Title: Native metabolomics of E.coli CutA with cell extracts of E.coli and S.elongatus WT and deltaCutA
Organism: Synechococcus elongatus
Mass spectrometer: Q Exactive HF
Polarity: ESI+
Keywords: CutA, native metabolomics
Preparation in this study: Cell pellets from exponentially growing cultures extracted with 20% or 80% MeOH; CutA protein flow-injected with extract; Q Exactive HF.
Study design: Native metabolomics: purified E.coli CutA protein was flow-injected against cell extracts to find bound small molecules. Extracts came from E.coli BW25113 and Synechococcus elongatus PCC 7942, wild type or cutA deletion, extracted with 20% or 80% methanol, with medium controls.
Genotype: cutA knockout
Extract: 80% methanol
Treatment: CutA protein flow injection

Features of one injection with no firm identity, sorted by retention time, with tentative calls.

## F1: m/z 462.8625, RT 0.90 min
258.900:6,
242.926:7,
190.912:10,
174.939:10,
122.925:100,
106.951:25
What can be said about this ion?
Reads as inorganic or metal-containing ion.

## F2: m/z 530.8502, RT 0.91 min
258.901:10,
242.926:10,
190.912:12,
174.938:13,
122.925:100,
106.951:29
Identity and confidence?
Reads as inorganic or metal-containing ion.

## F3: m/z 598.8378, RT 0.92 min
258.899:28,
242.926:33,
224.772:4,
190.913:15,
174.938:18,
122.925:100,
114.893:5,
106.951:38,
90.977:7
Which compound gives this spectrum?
Reads as inorganic or metal-containing ion.

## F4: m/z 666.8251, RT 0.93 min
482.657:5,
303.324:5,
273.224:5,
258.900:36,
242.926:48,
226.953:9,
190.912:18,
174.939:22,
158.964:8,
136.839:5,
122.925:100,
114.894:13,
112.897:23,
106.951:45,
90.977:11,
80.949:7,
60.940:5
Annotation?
Reads as inorganic or metal-containing ion.

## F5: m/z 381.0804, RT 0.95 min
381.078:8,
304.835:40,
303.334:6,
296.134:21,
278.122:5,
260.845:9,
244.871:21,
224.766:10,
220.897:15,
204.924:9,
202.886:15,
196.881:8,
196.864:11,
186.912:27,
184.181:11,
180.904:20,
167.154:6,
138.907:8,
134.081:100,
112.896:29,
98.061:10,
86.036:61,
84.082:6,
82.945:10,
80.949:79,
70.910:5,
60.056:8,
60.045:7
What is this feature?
Low-mass fragments fit 134.081 C5H12NO3+, 98.061 C5H8NO+. No formula scored well. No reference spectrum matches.

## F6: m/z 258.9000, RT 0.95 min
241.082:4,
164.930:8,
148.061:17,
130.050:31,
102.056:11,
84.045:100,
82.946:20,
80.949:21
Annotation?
No formula scored well. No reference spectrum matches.

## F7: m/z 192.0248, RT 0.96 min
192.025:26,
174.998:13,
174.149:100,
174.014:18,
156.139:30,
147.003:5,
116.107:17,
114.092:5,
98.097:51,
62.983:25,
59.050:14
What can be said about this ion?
Neutral losses: NH3 to 174.998, H2O to 174.014, C5H7NO3 to 62.983. No formula scored well. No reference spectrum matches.

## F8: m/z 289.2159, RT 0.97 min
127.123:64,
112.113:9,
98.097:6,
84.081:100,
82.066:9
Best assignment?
Low-mass fragments fit 127.123 C7H15N2+, 112.113 C7H14N+, 98.097 C6H12N+, 84.081 C5H10N+, 82.066 C5H8N+. Formula candidates: C14H30ClN4+ 0.10. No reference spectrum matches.

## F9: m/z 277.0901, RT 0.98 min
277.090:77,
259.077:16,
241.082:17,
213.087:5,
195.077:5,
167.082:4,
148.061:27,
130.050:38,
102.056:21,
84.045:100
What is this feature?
Low-mass fragments fit 148.061 C5H10NO4+, 130.050 C5H8NO3+, 102.056 C4H8NO2+, 84.045 C4H6NO+. No formula scored well. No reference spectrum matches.

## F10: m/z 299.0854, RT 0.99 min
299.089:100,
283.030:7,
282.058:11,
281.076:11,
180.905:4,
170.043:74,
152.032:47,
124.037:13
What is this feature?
Neutral losses: NH3 to 282.058, H2O to 281.076, C5H7NO3 to 170.043. Formula candidates: C10H16N2NaO7+ 0.71. If right, neutral C10H16N2O7, [M+Na]+. Assuming C10H16N2NaO7+: fragment formulas: 282.058 C10H13NNaO7+, 170.043 C5H9NNaO4+, 152.032 C5H7NNaO3+, 124.037 C4H7NNaO2+. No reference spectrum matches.

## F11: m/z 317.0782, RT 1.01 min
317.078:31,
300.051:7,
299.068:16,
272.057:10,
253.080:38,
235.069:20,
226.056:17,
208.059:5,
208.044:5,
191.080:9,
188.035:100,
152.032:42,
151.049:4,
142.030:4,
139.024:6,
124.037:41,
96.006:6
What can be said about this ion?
[M+Na]+ of C10H18N2O6S; best candidate, uncertain: gamma-Glutamyl-methionine sulfoxide, C[S+]([O-])CCC(NC(=O)CCC(N)C(=O)O)C(=O)O.
Annotated peaks: m/z 96.006 C2H3NNaO2+ | m/z 124.037 C4H7NNaO2+ | m/z 139.024 C3H7O6+ | m/z 151.049 C5H8N2NaO2+ | m/z 152.032 C5H7NNaO3+ | m/z 188.035 C5H11NNaO3S+ | m/z 191.080 C8H12N2NaO2+ | m/z 208.059 C8H11NNaO4+ | m/z 253.080 C9H14N2NaO5+ | m/z 272.057 C9H15NNaO5S+ | m/z 299.068 C10H16N2NaO5S+ | m/z 317.078 C10H18N2NaO6S+ precursor
Ranked candidates for C10H18N2O6S [M+Na]+: gamma-Glutamyl-methionine sulfoxide, C[S+]([O-])CCC(NC(=O)CCC(N)C(=O)O)C(=O)O: 51% | C[S+]([O-])CCC(NC(=O)C(N)CCC(=O)O)C(=O)O: 4% | not listed: 45%

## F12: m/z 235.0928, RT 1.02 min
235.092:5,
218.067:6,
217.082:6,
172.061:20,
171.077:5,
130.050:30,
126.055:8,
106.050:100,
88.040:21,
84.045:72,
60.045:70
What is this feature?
Likely NC(CCC(=O)NC(CO)C(=O)O)C(=O)O (C8H14N2O6, [M+H]+).
Annotated peaks: m/z 60.045 C2H6NO+ | m/z 84.045 C4H6NO+ | m/z 88.040 C3H6NO2+ | m/z 106.050 C3H8NO3+ | m/z 126.055 C6H8NO2+ | m/z 130.050 C5H8NO3+ (*C(=O)CCC(N)C(=O)O) | m/z 171.077 C7H11N2O3+ | m/z 172.061 C7H10NO4+ | m/z 218.067 C8H12NO6+ | m/z 235.092 C8H15N2O6+ precursor
Ranked candidates for C8H14N2O6 [M+H]+: NC(CCC(=O)NC(CO)C(=O)O)C(=O)O: 77% | not listed: 23%

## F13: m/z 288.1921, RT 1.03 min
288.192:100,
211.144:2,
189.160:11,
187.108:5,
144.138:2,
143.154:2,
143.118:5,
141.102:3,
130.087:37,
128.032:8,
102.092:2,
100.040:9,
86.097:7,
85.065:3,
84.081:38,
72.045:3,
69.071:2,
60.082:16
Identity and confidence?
Best ion formula, uncertain: C13H26N3O4+.
Annotated peaks: m/z 60.082 C3H10N+ | m/z 69.071 C5H9+ | m/z 72.045 C3H6NO+ | m/z 84.081 C5H10N+ | m/z 85.065 C5H9O+ | m/z 86.097 C5H12N+ | m/z 100.040 C4H6NO2+ | m/z 102.092 C5H12NO+ | m/z 130.087 C6H12NO2+ | m/z 141.102 C7H13N2O+ | m/z 143.118 C7H15N2O+ | m/z 143.154 C8H19N2+ | m/z 144.138 C8H18NO+ | m/z 187.108 C8H15N2O3+ | m/z 189.160 C9H21N2O2+ | m/z 211.144 C11H19N2O2+ | m/z 288.192 C13H26N3O4+ precursor
Ranked candidates for C13H26N3O4 [M]+: CC(=O)NCC(=O)NC(CCCC[N+](C)(C)C)C(=O)O (in silico): 17% | not listed: 83%

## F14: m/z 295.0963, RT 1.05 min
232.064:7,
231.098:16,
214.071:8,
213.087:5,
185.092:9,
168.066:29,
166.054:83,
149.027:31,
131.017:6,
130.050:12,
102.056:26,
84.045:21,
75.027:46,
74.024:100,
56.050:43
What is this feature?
[M+H]+ of C10H18N2O6S; best candidate, uncertain: gamma-Glutamyl-methionine sulfoxide, C[S+]([O-])CCC(NC(=O)CCC(N)C(=O)O)C(=O)O. Class: Carboxylic acids and derivatives.
Annotated peaks: m/z 56.050 C3H6N+ | m/z 74.024 C2H4NO2+ | m/z 84.045 C4H6NO+ | m/z 102.056 C4H8NO2+ | m/z 130.050 C5H8NO3+ | m/z 131.017 C5H7O2S+ | m/z 149.027 C5H9O3S+ | m/z 166.054 C5H12NO3S+ | m/z 168.066 C8H10NO3+ | m/z 185.092 C8H13N2O3+ | m/z 213.087 C9H13N2O4+ | m/z 214.071 C9H12NO5+ | m/z 231.098 C9H15N2O5+ | m/z 232.064 C9H14NO4S+
Ranked candidates for C10H18N2O6S [M+H]+: gamma-Glutamyl-methionine sulfoxide, C[S+]([O-])CCC(NC(=O)CCC(N)C(=O)O)C(=O)O: 55% | C[S+]([O-])CCC(NC(=O)C(N)CCC(=O)O)C(=O)O: 4% | not listed: 41%

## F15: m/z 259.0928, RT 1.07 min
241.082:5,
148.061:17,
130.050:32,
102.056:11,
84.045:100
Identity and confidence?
Tentatively Glu-glu, NC(CCC(=O)O)C(=O)NC(CCC(=O)O)C(=O)O or a related isomer (C10H16N2O7, [M+H-H2O]+).
Annotated peaks: m/z 84.045 C4H6NO+ | m/z 102.056 C4H8NO2+ | m/z 130.050 C5H8NO3+ | m/z 148.061 C5H10NO4+ | m/z 241.082 C10H13N2O5+
Ranked candidates: Glu-glu, NC(CCC(=O)O)C(=O)NC(CCC(=O)O)C(=O)O as [M+H-H2O]+: 54% | PyroGlu-Glu, O=C(O)CCC(NC(=O)C1CCC(=O)N1)C(=O)O as [M+H]+: 17% | .gamma.-Glutamyl-L-glutamic Acid, NC(CCC(=O)NC(CCC(=O)O)C(=O)O)C(=O)O as [M+H-H2O]+: 8% | not listed: 21%

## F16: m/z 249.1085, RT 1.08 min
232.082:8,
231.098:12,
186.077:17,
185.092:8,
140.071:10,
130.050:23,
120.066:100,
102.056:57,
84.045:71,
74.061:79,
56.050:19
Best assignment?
Likely gamma-glutamylthreonine, CC(O)C(NC(=O)CCC(N)C(=O)O)C(=O)O (C9H16N2O6, [M+H]+). Class: Carboxylic acids and derivatives.
Annotated peaks: m/z 56.050 C3H6N+ | m/z 74.061 C3H8NO+ | m/z 84.045 C4H6NO+ | m/z 102.056 C4H8NO2+ (*CCC(N)C(=O)O) | m/z 120.066 C4H10NO3+ (*NC(C(=O)O)C(C)O) | m/z 130.050 C5H8NO3+ (*C(=O)CCC(N)C(=O)O) | m/z 140.071 C7H10NO2+ | m/z 185.092 C8H13N2O3+ | m/z 186.077 C8H12NO4+ | m/z 231.098 C9H15N2O5+ | m/z 232.082 C9H14NO6+
Ranked candidates for C9H16N2O6 [M+H]+: gamma-glutamylthreonine, CC(O)C(NC(=O)CCC(N)C(=O)O)C(=O)O: 77% | not listed: 23%

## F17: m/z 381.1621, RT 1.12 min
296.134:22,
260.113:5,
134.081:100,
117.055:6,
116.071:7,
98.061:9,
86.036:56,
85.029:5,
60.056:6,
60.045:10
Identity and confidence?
Best ion formula, uncertain: C13H25N4O9+.
Annotated peaks: m/z 60.045 C2H6NO+ | m/z 85.029 C4H5O2+ | m/z 98.061 C5H8NO+ | m/z 116.071 C5H10NO2+ | m/z 117.055 C5H9O3+ | m/z 134.081 C5H12NO3+ | m/z 260.113 C11H18NO6+ | m/z 296.134 C11H22NO8+

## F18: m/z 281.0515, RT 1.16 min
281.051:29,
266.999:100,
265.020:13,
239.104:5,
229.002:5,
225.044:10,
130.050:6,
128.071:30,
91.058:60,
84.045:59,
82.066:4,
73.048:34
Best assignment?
Reads as siloxane background ion.

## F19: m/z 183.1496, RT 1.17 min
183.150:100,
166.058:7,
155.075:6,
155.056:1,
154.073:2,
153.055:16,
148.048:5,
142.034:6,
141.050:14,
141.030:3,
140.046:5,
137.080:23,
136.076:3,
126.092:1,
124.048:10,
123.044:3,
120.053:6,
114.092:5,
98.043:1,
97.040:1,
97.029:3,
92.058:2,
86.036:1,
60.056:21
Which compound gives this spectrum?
Ion formula C10H19N2O+; adduct and structure open. This scan alone may not settle the call.
